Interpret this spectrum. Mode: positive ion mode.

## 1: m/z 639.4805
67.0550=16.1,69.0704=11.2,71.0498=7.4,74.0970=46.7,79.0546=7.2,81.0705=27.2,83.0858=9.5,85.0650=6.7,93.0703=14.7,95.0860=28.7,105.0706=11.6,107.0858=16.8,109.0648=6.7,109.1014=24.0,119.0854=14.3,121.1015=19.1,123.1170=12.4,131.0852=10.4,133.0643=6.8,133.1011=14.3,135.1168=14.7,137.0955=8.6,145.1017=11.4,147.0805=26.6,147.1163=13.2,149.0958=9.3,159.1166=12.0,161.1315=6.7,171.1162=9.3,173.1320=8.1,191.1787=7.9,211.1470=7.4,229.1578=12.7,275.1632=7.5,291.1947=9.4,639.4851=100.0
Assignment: Fragments with one fitting formula: 149.0958 C10H13O+, 119.0854 C9H11+, 109.1014 C8H13+, 109.0648 C7H9O+, 107.0858 C8H11+, 95.0860 C7H11+, 93.0703 C7H9+, 85.0650 C5H9O+, 83.0858 C6H11+, 79.0546 C6H7+, 69.0704 C5H9+. Formula: undetermined. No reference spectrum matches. tR 491 s.

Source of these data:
Source given for the study: environmental samples
Mass spectrometer: Q Exactive HF
Study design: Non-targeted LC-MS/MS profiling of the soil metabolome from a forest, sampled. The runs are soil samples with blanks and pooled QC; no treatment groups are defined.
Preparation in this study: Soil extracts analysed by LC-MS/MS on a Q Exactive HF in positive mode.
Material: forest soil
Method: positive mode LC-MS/MS, Q Exactive HF
Setting: forest
Project: Tuebingen Forest Soil Meta-Metabolome
